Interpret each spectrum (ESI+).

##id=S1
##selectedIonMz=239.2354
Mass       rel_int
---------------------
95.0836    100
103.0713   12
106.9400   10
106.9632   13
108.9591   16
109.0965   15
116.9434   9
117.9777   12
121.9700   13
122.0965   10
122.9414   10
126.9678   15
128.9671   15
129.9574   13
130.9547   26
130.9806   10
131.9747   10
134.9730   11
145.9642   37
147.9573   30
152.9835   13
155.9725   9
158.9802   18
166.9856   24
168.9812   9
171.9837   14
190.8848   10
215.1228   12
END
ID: Ion formula probably C16H31O+. Some main peaks are unassigned, so the spectrum may be mixed. RT = 12.4 min

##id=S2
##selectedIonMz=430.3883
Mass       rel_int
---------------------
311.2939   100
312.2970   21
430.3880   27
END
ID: Tentatively bis(2-hydroxyethyl)-methyl-(2-octadecanoyloxyethyl)azanium, CCCCCCCCCCCCCCCCCC(=O)OCC[N+](C)(CCO)CCO or a related isomer (C25H52NO4, [M]+). (p = 0.62). RT = 12.3 min.
Possible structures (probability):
- bis(2-hydroxyethyl)-methyl-(2-octadecanoyloxyethyl)azanium, CCCCCCCCCCCCCCCCCC(=O)OCC[N+](C)(CCO)CCO as [M]+ (62%)
- 2-(2-prop-2-enoxyethoxy)ethyl octadecanoate, C=CCOCCOCCOC(=O)CCCCCCCCCCCCCCCCC as [M+NH4]+ (4%)
- 2-[2-[2-(methylamino)ethoxy]ethoxy]ethyl octadecanoate, CCCCCCCCCCCCCCCCCC(=O)OCCOCCOCCNC as [M+H]+ (3%)
- something else (31%)
Peak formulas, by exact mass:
- 430.3880: C25H52NO4+ precursor
- 311.2939: C20H39O2+ (loss of C5H13NO2)

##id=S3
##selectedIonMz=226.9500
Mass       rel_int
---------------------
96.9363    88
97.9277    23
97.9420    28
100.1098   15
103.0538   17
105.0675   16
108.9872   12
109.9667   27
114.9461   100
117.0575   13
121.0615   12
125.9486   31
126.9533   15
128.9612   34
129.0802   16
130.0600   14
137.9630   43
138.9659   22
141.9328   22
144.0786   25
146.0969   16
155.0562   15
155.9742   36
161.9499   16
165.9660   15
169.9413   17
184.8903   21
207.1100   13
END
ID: No confident formula. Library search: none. RT = 13.3 min

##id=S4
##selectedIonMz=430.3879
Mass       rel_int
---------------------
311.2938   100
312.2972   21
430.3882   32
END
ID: Tentatively bis(2-hydroxyethyl)-methyl-(2-octadecanoyloxyethyl)azanium, CCCCCCCCCCCCCCCCCC(=O)OCC[N+](C)(CCO)CCO or a related isomer (C25H52NO4, [M]+). (p = 0.62). RT = 12.3 min.
Possible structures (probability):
- bis(2-hydroxyethyl)-methyl-(2-octadecanoyloxyethyl)azanium, CCCCCCCCCCCCCCCCCC(=O)OCC[N+](C)(CCO)CCO as [M]+ (62%)
- 2-(2-prop-2-enoxyethoxy)ethyl octadecanoate, C=CCOCCOCCOC(=O)CCCCCCCCCCCCCCCCC as [M+NH4]+ (4%)
- 2-[2-[2-(methylamino)ethoxy]ethoxy]ethyl octadecanoate, CCCCCCCCCCCCCCCCCC(=O)OCCOCCOCCNC as [M+H]+ (3%)
- something else (31%)
Peak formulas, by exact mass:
- 430.3882: C25H52NO4+ precursor
- 311.2938: C20H39O2+ (loss of C5H13NO2)

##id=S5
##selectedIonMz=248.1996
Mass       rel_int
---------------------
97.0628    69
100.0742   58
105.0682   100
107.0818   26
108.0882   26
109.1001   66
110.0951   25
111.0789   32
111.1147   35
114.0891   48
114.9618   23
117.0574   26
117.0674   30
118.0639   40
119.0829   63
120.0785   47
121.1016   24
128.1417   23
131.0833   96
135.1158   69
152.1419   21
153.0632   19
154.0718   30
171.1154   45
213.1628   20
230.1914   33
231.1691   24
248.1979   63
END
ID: Tentatively 10-phenyldecanamide, NC(=O)CCCCCCCCCc1ccccc1 (C16H25NO, [M+H]+). (p = 0.62). RT = 9.4 min.
Possible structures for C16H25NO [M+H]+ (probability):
- 10-phenyldecanamide, NC(=O)CCCCCCCCCc1ccccc1 (62%)
- something else (38%)
Peak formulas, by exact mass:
- 248.1979: C16H26NO+ precursor
- 213.1628: C16H21+ (loss of H2O + NH3)
- 171.1154: C13H15+ (loss of C3H11NO)
- 152.1419: C10H18N+ (loss of C6H8O)
- 135.1158: C10H15+ (loss of C6H11NO)
- 131.0833: C10H11+ (loss of C6H15NO)
- 128.1417: C8H18N+ (loss of C8H8O)
- 121.1016: C9H13+ (loss of C7H13NO)
- 120.0785: C8H10N+ (loss of C8H16O)
- 119.0829: C9H11+ (loss of C7H15NO)
- 118.0639: C8H8N+ (loss of C8H18O)
- 117.0674: C9H9+ (loss of C7H17NO)
- 114.0891: C6H12NO+ (loss of C10H14)
- 111.1147: C8H15+ (loss of C8H11NO)
- 111.0789: C7H11O+ (loss of C9H15N)
- 110.0951: C7H12N+ (loss of C9H14O)
- 109.1001: C8H13+ (loss of C8H13NO)
- 105.0682: C8H9+ (loss of C8H17NO)
- 100.0742: C5H10NO+ (loss of C11H16)
- 97.0628: C6H9O+ (loss of C10H17N)

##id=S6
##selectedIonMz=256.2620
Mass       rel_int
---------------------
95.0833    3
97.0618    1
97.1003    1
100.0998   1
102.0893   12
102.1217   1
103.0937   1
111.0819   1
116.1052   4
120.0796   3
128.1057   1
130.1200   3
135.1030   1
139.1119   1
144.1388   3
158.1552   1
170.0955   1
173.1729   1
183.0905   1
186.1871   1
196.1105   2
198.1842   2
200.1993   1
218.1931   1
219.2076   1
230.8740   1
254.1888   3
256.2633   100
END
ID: Likely formula C16H33NO ([M+H]+, ion C16H34NO+). Class: Fatty Acyls. (p = 0.94). RT = 12.1 min.
Possible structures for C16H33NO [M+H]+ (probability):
- Palmitamide, CCCCCCCCCCCCCCCC(N)=O (10%)
- N,N-dimethyltetradecanamide, CCCCCCCCCCCCCC(=O)N(C)C (5%)
- N-methylpentadecanamide, CCCCCCCCCCCCCCC(=O)NC (4%)
- something else (81%)
Peak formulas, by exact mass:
- 256.2633: C16H34NO+ precursor
- 200.1993: C12H26NO+ (loss of C4H8)
- 198.1842: C12H24NO+ (loss of C4H10)
- 139.1119: C9H15O+ (loss of C7H19N)
- 130.1200: C7H16NO+ (loss of C9H18)
- 128.1057: C7H14NO+ (loss of C9H20)
- 116.1052: C6H14NO+ (loss of C10H20)
- 102.0893: C5H12NO+ (loss of C11H22)
- 97.1003: C7H13+ (loss of C9H21NO)
- 95.0833: C7H11+ (loss of C9H23NO)

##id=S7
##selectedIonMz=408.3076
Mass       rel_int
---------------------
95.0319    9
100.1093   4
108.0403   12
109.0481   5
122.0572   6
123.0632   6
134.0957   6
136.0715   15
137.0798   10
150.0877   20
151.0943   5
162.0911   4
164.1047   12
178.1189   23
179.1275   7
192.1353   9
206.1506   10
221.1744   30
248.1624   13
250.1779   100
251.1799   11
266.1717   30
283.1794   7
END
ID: Formula candidates: C24H42NO4+ (92% of fragment height). Assuming C24H42NO4+: peaks explained: 266.1717 C15H24NO3+, 250.1779 C15H24NO2+, 248.1624 C15H22NO2+, 221.1744 C11H25O4+, 206.1506 C13H20NO+, 192.1353 C12H18NO+, 179.1275 C8H19O4+, 164.1047 C10H14NO+, 162.0911 C10H12NO+, 151.0943 C6H15O4+, 137.0798 C5H13O4+, 123.0632 C4H11O4+, 109.0481 C3H9O4+, 95.0319 C2H7O4+. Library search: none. RT = 12.9 min

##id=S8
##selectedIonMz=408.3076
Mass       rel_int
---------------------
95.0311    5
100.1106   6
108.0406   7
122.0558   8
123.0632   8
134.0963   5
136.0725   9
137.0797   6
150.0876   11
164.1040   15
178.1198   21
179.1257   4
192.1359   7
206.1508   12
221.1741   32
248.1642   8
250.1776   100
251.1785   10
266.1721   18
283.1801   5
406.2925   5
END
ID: Formula candidates: C24H42NO4+ (89% of fragment height). Assuming C24H42NO4+: assigned ions: 266.1721 C15H24NO3+, 250.1776 C15H24NO2+, 248.1642 C15H22NO2+, 221.1741 C11H25O4+, 206.1508 C13H20NO+, 192.1359 C12H18NO+, 178.1198 C11H16NO+, 164.1040 C10H14NO+, 137.0797 C5H13O4+, 123.0632 C4H11O4+. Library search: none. RT = 12.9 min

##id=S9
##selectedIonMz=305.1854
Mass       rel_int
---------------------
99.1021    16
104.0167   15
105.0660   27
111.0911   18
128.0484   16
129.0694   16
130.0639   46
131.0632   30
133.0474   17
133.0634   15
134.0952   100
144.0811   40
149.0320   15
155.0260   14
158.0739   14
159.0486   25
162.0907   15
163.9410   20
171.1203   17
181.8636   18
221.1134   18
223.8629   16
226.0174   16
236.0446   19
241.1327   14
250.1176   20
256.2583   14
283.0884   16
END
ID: Low-mass fragments fit 111.0911 C6H11N2+. Formula candidates: C17H25N2O3+ (50% of fragment height). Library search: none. RT = 8.5 min

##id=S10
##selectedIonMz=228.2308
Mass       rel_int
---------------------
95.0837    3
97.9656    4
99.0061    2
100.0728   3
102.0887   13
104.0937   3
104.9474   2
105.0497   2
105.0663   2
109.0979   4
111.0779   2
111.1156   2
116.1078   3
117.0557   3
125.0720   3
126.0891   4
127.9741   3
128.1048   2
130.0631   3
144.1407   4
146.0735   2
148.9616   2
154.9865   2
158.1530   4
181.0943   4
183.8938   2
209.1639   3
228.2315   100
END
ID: Ion formula probably C14H30NO+. RT = 10.9 min

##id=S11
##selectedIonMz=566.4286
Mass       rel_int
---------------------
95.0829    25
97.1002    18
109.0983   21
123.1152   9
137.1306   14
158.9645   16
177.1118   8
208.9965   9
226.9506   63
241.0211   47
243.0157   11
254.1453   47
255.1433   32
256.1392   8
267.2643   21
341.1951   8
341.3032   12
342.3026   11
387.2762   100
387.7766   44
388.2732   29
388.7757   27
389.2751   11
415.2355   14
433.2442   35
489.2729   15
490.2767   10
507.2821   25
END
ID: Low-mass fragments fit 97.1002 C7H13+. No confident formula. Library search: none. RT = 13.5 min

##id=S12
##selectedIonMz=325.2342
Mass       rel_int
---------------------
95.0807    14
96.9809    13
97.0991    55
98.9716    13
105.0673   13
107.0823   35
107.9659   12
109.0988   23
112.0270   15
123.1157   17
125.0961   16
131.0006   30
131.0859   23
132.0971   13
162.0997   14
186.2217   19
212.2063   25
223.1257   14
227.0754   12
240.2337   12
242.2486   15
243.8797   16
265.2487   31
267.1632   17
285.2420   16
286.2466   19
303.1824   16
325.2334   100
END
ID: Low-mass fragments fit 97.0991 C7H13+. No confident formula. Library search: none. RT = 11.4 min

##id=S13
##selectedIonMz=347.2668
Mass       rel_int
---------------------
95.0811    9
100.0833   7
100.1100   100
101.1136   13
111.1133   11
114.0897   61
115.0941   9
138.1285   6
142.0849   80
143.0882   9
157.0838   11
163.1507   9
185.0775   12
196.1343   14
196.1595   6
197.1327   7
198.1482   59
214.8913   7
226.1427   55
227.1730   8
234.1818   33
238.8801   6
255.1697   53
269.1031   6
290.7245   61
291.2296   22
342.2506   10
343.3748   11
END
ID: Ion formula probably C21H35N2O2+. (p = 0.57). RT = 9.4 min.
Possible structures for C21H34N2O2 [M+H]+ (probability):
- CC(C)C(C(=O)Nc1cc(C(C)(C)C)cc(C(C)(C)C)c1)N(C)C=O (21%)
- something else (79%)
Peak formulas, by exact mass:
- 291.2296: C19H31O2+ (loss of C2H4N2)
- 255.1697: C18H23O+ (loss of C3H12N2O)
- 234.1818: C15H24NO+ (loss of C6H11NO)
- 227.1730: C12H23N2O2+ (loss of C9H12)
- 198.1482: C11H20NO2+ (loss of C10H15N)
- 142.0849: C7H12NO2+
- 114.0897: C6H12NO+
- 100.1100: C6H14N+

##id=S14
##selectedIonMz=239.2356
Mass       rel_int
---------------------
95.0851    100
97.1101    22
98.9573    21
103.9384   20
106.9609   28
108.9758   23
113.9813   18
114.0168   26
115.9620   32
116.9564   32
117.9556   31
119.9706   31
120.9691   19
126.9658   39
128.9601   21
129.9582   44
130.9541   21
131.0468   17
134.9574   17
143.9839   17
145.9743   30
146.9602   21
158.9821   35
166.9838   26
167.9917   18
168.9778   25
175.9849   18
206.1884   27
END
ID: Ion formula probably C16H31O+. Some main peaks are unassigned, so the spectrum may be mixed. RT = 12.4 min

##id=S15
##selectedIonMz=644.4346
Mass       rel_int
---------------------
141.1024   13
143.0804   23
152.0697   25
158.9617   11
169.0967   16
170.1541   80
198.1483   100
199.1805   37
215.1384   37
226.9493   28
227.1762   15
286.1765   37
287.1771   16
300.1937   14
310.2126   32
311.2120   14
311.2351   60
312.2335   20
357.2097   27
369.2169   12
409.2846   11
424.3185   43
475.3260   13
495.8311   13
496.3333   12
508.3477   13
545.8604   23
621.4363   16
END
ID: Low-mass fragments fit 170.1541 C10H20NO+, 141.1024 C7H13N2O+. No confident formula. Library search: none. RT = 11.5 min

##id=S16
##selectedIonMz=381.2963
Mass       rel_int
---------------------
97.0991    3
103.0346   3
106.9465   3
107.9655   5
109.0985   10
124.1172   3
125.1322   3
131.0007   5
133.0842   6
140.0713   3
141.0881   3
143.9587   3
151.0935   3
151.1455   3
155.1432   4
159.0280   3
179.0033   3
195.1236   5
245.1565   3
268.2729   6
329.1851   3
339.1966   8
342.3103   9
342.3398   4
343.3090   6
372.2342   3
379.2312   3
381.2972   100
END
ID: Ion formula C21H42NaO4+; adduct and structure open. This ion alone may not settle the call. RT = 13.5 min

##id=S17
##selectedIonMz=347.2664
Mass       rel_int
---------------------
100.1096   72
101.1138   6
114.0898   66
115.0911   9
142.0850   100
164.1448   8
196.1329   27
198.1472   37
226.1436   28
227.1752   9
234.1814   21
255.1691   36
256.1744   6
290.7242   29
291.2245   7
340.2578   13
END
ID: Ion formula probably C21H35N2O2+. (p = 0.57). RT = 9.3 min.
Possible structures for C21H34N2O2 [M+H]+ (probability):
- CC(C)C(C(=O)Nc1cc(C(C)(C)C)cc(C(C)(C)C)c1)N(C)C=O (21%)
- something else (79%)
Peak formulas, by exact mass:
- 255.1691: C18H23O+ (loss of C3H12N2O)
- 234.1814: C15H24NO+ (loss of C6H11NO)
- 198.1472: C11H20NO2+ (loss of C10H15N)
- 196.1329: C11H18NO2+ (loss of C10H17N)
- 142.0850: C7H12NO2+
- 114.0898: C6H12NO+
- 100.1096: C6H14N+

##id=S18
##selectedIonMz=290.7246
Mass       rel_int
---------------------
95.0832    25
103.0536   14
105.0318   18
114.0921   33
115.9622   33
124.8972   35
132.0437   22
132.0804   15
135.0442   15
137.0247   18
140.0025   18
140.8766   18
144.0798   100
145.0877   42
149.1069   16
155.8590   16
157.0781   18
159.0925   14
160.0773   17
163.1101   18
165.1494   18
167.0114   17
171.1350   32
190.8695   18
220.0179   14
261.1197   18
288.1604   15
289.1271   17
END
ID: No confident formula. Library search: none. RT = 9.4 min

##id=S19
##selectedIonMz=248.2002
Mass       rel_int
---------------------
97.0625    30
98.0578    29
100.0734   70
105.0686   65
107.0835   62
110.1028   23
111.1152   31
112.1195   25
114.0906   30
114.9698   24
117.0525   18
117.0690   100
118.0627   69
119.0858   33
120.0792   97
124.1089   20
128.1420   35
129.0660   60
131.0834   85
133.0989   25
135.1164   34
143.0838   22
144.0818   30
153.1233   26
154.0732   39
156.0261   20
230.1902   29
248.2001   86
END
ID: Tentatively 10-phenyldecanamide, NC(=O)CCCCCCCCCc1ccccc1 (C16H25NO, [M+H]+). (p = 0.62). RT = 9.4 min.
Possible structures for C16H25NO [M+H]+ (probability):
- 10-phenyldecanamide, NC(=O)CCCCCCCCCc1ccccc1 (62%)
- something else (38%)
Peak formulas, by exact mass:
- 248.2001: C16H26NO+ precursor
- 230.1902: C16H24N+ (loss of H2O)
- 135.1164: C10H15+ (loss of C6H11NO)
- 133.0989: C10H13+ (loss of C6H13NO)
- 131.0834: C10H11+ (loss of C6H15NO)
- 128.1420: C8H18N+ (loss of C8H8O)
- 120.0792: C8H10N+ (loss of C8H16O)
- 119.0858: C9H11+ (loss of C7H15NO)
- 118.0627: C8H8N+ (loss of C8H18O)
- 117.0690: C9H9+ (loss of C7H17NO)
- 114.0906: C6H12NO+ (loss of C10H14)
- 111.1152: C8H15+ (loss of C8H11NO)
- 107.0835: C8H11+ (loss of C8H15NO)
- 105.0686: C8H9+ (loss of C8H17NO)
- 100.0734: C5H10NO+ (loss of C11H16)
- 98.0578: C5H8NO+ (loss of C11H18)
- 97.0625: C6H9O+ (loss of C10H17N)

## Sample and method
Organism: Xenorhabdus
Mass spectrometer: impact
Preparation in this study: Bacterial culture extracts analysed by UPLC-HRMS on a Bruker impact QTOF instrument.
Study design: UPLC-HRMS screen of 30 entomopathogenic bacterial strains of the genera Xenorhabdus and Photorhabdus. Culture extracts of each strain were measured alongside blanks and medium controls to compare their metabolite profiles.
Dataset: Xenorhabdus Photorhabdus GoetheUni
Keywords: Xenorhabdus, Photorhabus
Repository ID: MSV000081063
